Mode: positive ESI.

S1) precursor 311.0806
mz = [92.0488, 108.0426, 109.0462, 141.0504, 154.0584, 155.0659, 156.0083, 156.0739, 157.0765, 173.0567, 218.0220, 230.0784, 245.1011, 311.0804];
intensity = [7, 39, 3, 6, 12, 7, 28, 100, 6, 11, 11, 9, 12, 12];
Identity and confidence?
[M+H]+ of C12H14N4O4S, probably Sulfadimethoxine, COc1cc(NS(=O)(=O)c2ccc(N)cc2)nc(OC)n1. It comes off at 3.8 min.

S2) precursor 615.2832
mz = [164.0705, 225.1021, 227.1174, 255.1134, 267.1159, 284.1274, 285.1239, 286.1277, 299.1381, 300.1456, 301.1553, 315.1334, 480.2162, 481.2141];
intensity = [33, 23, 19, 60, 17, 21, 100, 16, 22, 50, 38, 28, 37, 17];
label = ["C9H10NO2+", "C14H13N2O+", "C14H15N2O+", "C15H15N2O2+", "", "C17H18NO3+", "C16H17N2O3+", "", "C17H19N2O3+", "C17H20N2O3+•", "C17H21N2O3+", "C17H19N2O4+", "C31H30NO4+", "C33H27N3O+•"]
Which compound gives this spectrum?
Likely formula C34H38N4O7 ([M+H]+, ion C34H39N4O7+). A better scan would help confirm this. Confidence 0.82. It comes off at 3.9 min.

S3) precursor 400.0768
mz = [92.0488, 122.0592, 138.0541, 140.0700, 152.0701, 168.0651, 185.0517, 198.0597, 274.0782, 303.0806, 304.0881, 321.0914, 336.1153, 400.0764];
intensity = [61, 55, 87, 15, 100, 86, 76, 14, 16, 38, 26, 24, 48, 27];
label = ["C6H6N+", "C7H8NO+", "C7H8NO2+", "C7H10NO2+", "", "", "C8H7F2N2O+", "", "", "", "C15H12F2N3O2+ (CH4O3S lost)", "", "C16H16F2N3O3+ (O2S lost)", "C16H16F2N3O5S+ precursor"]
What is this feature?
[M+H]+ of C16H15F2N3O5S, probably COc1ccnc(CS(=O)(=O)c2nc3ccc(OC(F)F)cc3[nH]2)c1OC. Likely class: Benzimidazoles. Confidence 0.80. It comes off at 4.2 min.
Structure candidates for C16H15F2N3O5S [M+H]+, most likely first: COc1ccnc(CS(=O)(=O)c2nc3ccc(OC(F)F)cc3[nH]2)c1OC (0.80); none of these (0.20)

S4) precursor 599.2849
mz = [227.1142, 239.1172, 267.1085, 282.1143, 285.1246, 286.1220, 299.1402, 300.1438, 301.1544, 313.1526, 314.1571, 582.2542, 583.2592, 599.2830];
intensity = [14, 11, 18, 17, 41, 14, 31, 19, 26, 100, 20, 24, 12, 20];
label = ["", "C15H15N2O+", "C11H15N4O4+", "C20H14N2+•", "", "C20H16NO+", "", "C14H22NO6+", "C17H21N2O3+", "C18H21N2O3+", "", "C34H36N3O6+ (NH3 lost)", "", "C34H39N4O6+ precursor"]
Identity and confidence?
Likely formula C34H38N4O6 ([M+H]+, ion C34H39N4O6+). Likely class: Tetrapyrroles and derivatives. Confidence 0.88. It comes off at 4.3 min.

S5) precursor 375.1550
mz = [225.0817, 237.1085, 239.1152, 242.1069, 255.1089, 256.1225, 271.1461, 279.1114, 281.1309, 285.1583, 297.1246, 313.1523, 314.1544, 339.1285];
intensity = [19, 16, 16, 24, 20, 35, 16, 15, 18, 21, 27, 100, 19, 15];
label = ["", "C8H17N2O6+", "C12H17NO4+•", "", "C12H17NO5+•", "", "", "C17H15N2O2+ (C2H8O4 lost)", "", "C17H21N2O2+ (C2H2O4 lost)", "", "C18H21N2O3+ (CH2O3 lost)", "", ""]
Which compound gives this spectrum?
Ion formula probably C19H23N2O6+. A better scan would help confirm this. Confidence 0.72. It comes off at 4.2 min.

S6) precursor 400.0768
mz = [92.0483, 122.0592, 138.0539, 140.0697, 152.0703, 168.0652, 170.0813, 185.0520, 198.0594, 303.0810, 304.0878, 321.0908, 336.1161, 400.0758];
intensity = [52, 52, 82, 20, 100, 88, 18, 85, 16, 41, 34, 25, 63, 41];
label = ["C6H6N+", "C7H8NO+", "C7H8NO2+", "C7H10NO2+", "", "", "", "C8H7F2N2O+", "", "", "C15H12F2N3O2+ (CH4O3S lost)", "", "C16H16F2N3O3+ (O2S lost)", "C16H16F2N3O5S+ precursor"]
Best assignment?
[M+H]+ of C16H15F2N3O5S, probably COc1ccnc(CS(=O)(=O)c2nc3ccc(OC(F)F)cc3[nH]2)c1OC. Likely class: Benzimidazoles. Confidence 0.80. It comes off at 4.1 min.
Structure candidates for C16H15F2N3O5S [M+H]+, most likely first: COc1ccnc(CS(=O)(=O)c2nc3ccc(OC(F)F)cc3[nH]2)c1OC (0.80); none of these (0.20)

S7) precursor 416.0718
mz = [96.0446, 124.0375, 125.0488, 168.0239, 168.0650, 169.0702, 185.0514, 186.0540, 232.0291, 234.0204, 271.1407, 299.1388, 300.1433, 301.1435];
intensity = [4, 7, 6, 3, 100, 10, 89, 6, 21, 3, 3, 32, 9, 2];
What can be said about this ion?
[M+H]+ of C16H15F2N3O6S, probably COc1cc[n+]([O-])c(CS(=O)(=O)c2nc3ccc(OC(F)F)cc3[nH]2)c1OC. Likely class: Benzimidazoles. Confidence 0.72. It comes off at 4.0 min.
Structure candidates for C16H15F2N3O6S [M+H]+, most likely first: COc1cc[n+]([O-])c(CS(=O)(=O)c2nc3ccc(OC(F)F)cc3[nH]2)c1OC (0.72); none of these (0.28)

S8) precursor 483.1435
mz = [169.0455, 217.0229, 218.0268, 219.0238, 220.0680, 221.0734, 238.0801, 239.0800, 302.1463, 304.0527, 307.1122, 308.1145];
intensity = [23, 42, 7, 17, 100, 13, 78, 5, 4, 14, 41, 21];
label = ["", "", "", "", "", "", "", "C14H11N2O2+", "", "C14H8F2N3O3+", "", ""]
Best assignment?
Tentatively O=C(O)C1OC(OC(Cn2cncn2)(Cn2cncn2)c2ccc(F)cc2F)C(O)C(O)C1O or a related isomer (C19H20F2N6O7, [M+H]+). Likely class: Organooxygen compounds. Confidence 0.68. It comes off at 1.2 min.
Structure candidates for C19H20F2N6O7 [M+H]+, most likely first: O=C(O)C1OC(OC(Cn2cncn2)(Cn2cncn2)c2ccc(F)cc2F)C(O)C(O)C1O (0.68); none of these (0.32)

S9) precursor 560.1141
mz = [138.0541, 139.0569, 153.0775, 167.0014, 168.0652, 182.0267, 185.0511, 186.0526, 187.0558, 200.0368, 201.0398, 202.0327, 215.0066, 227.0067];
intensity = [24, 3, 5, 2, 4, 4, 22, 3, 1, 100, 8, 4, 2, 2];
label = ["C7H8NO2+", "", "", "", "", "", "", "", "", "", "", "", "", ""]
Which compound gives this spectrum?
Ion formula probably C22H24F2N3O10S+. Confidence 0.75. It comes off at 3.0 min.

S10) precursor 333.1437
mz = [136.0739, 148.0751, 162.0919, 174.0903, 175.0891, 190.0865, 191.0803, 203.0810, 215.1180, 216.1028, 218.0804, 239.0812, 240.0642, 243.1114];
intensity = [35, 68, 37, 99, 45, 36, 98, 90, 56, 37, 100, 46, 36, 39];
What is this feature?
Probably not a sample metabolite as such: calcium adduct ion, CaC11H25N4O5+. Confidence 0.58. It comes off at 3.7 min.

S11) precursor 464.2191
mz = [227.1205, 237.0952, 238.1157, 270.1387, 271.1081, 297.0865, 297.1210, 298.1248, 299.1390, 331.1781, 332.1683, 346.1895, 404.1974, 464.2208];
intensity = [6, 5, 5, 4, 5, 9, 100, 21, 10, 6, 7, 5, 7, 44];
label = ["", "", "", "", "C15H15N2O3+", "C16H13N2O4+", "C17H17N2O3+", "", "C17H19N2O3+", "C22H23N2O+", "", "C22H24N3O+", "C24H26N3O3+ (C2H4O2 lost)", "C26H30N3O5+ precursor"]
Which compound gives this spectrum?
Likely formula C26H29N3O5 ([M+H]+, ion C26H30N3O5+). Likely class: Tetrapyrroles and derivatives. Confidence 0.81. It comes off at 4.3 min.

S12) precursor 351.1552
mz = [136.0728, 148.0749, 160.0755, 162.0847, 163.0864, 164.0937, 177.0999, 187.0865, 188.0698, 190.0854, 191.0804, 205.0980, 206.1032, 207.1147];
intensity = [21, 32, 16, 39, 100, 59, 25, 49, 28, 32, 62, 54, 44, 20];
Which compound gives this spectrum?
Mass differences fit C6H10O4 to 205.0980, C8H13NO5 to 148.0749. Formula: undetermined. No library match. It comes off at 3.5 min.

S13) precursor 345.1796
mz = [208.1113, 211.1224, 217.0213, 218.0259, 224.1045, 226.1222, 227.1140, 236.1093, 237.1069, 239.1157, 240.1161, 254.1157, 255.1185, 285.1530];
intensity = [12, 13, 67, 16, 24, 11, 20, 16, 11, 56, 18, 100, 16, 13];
label = ["C15H14N+", "C14H15N2+", "", "", "C12H16O4+•", "C15H16NO+", "C11H17NO4+•", "", "", "C15H15N2O+", "", "C16H16NO2+ (C3H9NO2 lost)", "", ""]
Which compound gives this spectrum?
Composition C19H25N2O4+; not identified further. A better scan would help confirm this. Confidence 0.91. It comes off at 3.2 min.

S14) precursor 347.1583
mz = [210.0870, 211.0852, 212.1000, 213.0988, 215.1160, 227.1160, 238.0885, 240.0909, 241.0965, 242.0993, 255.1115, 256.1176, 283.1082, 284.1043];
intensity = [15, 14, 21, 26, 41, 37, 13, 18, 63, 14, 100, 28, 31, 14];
label = ["C11H14O4+•", "C13H11N2O+", "", "C10H15NO4+•", "C13H15N2O+", "C14H15N2O+", "", "", "C14H13N2O2+", "", "C15H15N2O2+ (C3H8O3 lost)", "", "C16H15N2O3+ (C2H8O2 lost)", "C17H16O4+•"]
Annotation?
Ion formula probably C18H23N2O5+. Confidence 0.55. It comes off at 4.3 min.

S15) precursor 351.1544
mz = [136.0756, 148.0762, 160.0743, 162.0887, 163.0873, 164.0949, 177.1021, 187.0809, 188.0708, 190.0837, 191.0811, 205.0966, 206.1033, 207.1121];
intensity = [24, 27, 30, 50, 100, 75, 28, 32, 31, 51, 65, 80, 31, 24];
label = ["C8H10NO+", "", "C10H10NO+", "", "", "", "C10H13N2O+", "", "C11H10NO2+", "", "C10H11N2O2+", "C11H13N2O2+", "C11H14N2O2+•", "C11H15N2O2+"]
What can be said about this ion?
Ion formula probably C17H23N2O6+. Another ion of the same compound would help confirm this. Confidence 0.68. It comes off at 3.4 min.

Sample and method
Organism: Homo sapiens
Instrument: maXis
Run details: material: plasma
Title: S aureus infection biomarkers
Tags: GNPS, Metabolomics, plasma, human
